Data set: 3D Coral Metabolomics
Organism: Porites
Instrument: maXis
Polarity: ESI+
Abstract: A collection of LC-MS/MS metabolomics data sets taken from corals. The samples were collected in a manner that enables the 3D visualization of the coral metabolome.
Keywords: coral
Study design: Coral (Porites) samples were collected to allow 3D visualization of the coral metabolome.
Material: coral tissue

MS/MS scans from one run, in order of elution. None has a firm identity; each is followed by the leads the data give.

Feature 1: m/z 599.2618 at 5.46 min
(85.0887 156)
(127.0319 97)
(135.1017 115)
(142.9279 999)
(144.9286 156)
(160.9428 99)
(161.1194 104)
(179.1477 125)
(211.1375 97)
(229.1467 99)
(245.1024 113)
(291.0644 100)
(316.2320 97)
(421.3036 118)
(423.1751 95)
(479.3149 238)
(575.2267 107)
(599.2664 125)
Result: Unknown.

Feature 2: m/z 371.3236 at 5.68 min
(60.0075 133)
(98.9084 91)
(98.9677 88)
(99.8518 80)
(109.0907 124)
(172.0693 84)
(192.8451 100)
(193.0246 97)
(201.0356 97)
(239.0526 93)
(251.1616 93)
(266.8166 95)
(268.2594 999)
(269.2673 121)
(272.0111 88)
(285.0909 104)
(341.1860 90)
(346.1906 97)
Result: Best ion formula, uncertain: C21H43N2O3+. A better scan would help confirm this. Much of the strong signal is not assigned to this ion.

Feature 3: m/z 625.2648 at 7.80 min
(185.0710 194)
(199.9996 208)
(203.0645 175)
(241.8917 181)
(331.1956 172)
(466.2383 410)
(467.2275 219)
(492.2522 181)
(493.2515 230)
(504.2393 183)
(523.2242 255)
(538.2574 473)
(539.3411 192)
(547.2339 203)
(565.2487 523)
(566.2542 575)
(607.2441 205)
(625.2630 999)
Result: Not annotated.

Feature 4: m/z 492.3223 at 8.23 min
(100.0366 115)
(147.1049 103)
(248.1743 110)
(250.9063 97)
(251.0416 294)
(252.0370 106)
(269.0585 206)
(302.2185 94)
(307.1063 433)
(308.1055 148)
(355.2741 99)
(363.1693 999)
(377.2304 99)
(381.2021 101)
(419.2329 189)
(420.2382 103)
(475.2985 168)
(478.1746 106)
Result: Best ion formula, uncertain: C30H42N3O3+. (p = 0.72).
Peaks: m/z 475.2985 C30H39N2O3+; m/z 419.2329 C26H31N2O3+; m/z 363.1693 C22H23N2O3+; m/z 355.2741 C23H35N2O+; m/z 308.1055 C17H14N3O3+; m/z 307.1063 C18H15N2O3+; m/z 248.1743 C14H22N3O+

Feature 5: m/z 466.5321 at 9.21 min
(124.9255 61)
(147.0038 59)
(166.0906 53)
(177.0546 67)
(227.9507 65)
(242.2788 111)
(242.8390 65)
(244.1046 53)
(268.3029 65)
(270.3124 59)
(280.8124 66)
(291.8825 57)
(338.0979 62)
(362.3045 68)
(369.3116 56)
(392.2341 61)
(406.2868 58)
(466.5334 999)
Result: Best ion formula, uncertain: C32H68N+. A better scan would help confirm this.

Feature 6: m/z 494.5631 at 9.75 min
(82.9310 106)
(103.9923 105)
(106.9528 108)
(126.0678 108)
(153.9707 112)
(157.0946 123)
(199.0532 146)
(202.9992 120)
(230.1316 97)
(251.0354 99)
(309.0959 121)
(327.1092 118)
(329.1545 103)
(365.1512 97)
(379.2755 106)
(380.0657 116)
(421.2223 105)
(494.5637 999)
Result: Best ion formula, uncertain: C34H72N+. A better scan would help confirm this. Much of the strong signal is not assigned to this ion.

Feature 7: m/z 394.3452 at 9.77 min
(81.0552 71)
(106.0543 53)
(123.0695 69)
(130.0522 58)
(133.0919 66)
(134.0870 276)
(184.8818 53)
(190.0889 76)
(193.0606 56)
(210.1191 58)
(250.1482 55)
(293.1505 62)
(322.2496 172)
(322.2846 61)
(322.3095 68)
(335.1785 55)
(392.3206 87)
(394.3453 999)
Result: Ion formula C28H44N+; adduct and structure open. A better scan would help confirm this.

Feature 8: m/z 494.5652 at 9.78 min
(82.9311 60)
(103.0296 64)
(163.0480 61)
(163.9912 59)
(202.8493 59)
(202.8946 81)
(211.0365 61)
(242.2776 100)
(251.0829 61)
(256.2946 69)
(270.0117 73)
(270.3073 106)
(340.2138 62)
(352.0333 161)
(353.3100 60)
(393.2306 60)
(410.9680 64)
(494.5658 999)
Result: Best ion formula, uncertain: C34H72N+. A better scan would help confirm this.

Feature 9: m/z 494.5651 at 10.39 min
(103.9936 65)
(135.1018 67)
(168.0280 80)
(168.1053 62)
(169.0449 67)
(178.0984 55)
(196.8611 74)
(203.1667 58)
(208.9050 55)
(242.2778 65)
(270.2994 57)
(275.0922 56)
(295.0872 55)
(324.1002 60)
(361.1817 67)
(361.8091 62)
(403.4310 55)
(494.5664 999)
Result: Best ion formula, uncertain: C34H72N+.

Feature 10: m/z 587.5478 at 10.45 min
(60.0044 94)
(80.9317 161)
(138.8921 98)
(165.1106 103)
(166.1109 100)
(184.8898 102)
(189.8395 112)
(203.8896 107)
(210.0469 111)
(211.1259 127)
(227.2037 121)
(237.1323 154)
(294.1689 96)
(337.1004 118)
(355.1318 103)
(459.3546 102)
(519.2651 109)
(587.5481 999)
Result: Ion formula C36H72N2NaO2+; adduct and structure open. Another ion of the same compound would help confirm this. Much of the strong signal is not assigned to this ion.

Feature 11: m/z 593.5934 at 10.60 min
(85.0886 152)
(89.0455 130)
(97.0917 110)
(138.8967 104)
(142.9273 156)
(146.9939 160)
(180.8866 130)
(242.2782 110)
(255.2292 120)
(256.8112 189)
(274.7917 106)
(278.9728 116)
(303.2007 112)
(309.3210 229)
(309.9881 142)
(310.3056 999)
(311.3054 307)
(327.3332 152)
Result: Best ion formula, uncertain: C38H77N2O2+. A better scan would help confirm this. Much of the strong signal is not assigned to this ion.

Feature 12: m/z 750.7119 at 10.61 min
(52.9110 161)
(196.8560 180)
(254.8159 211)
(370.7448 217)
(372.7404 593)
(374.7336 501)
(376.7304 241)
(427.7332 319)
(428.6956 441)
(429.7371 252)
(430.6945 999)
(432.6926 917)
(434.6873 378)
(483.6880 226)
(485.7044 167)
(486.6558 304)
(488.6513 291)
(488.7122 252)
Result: Best ion formula, uncertain: C51H92NO2+. Much of the strong signal is not assigned to this ion.

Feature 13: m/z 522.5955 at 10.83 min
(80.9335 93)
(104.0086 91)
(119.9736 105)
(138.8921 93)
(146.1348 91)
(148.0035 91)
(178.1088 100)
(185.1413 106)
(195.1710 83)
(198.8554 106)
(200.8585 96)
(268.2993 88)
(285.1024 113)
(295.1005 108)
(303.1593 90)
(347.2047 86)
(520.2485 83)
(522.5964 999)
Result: Best ion formula, uncertain: C36H76N+. A better scan would help confirm this.

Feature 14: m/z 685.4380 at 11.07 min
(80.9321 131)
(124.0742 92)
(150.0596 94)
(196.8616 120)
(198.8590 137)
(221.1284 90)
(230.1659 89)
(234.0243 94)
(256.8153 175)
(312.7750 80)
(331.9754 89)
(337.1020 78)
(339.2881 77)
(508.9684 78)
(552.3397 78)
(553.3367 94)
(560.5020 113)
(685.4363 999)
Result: Best ion formula, uncertain: C42H63NaO4P+. Another ion of the same compound would help confirm this.

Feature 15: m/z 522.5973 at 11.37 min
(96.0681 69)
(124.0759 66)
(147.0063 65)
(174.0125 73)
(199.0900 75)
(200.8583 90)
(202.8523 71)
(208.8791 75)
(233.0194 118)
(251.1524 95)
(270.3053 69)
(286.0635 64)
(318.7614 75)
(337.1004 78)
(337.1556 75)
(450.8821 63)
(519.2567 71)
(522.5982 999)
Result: Best ion formula, uncertain: C36H76N+.

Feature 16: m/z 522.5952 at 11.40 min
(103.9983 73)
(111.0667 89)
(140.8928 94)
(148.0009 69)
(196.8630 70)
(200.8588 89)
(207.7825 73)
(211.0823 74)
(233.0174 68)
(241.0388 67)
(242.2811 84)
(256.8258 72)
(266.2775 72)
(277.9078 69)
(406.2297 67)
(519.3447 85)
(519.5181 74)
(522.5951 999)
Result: Best ion formula, uncertain: C36H76N+. A better scan would help confirm this.

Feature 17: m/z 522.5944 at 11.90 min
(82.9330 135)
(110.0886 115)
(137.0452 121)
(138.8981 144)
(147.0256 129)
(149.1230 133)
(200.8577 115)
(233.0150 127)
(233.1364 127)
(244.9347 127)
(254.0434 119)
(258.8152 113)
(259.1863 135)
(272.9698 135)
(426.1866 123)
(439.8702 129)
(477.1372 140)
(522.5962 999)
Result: Best ion formula, uncertain: C36H76N+. A better scan would help confirm this. Much of the strong signal is not assigned to this ion.

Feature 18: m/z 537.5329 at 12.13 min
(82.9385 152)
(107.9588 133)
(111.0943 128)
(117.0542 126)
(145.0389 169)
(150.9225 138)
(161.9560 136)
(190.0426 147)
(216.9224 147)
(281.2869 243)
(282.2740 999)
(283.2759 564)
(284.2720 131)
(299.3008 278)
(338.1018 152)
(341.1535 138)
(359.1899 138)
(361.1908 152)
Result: Best ion formula, uncertain: C34H69N2O2+. Much of the strong signal is not assigned to this ion.

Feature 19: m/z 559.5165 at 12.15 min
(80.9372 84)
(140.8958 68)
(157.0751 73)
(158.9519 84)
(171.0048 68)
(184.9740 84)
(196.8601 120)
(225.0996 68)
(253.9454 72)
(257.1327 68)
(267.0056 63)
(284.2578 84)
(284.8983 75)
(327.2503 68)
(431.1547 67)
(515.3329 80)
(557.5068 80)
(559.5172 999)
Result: Best ion formula, uncertain: C34H68N2NaO2+. Another ion of the same compound would help confirm this.

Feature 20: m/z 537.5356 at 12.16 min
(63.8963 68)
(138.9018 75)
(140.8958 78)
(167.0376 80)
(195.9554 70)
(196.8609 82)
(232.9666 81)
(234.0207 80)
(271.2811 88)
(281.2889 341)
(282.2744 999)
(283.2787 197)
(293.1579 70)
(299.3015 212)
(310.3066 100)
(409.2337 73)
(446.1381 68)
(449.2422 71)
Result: Best ion formula, uncertain: C34H69N2O2+. Much of the strong signal is not assigned to this ion.

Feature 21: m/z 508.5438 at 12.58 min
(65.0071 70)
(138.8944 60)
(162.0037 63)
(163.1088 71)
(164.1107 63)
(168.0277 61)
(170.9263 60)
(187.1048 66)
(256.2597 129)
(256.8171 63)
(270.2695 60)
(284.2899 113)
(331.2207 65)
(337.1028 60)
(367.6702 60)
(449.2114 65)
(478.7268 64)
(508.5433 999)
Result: Best ion formula, uncertain: C34H70NO+. A better scan would help confirm this.
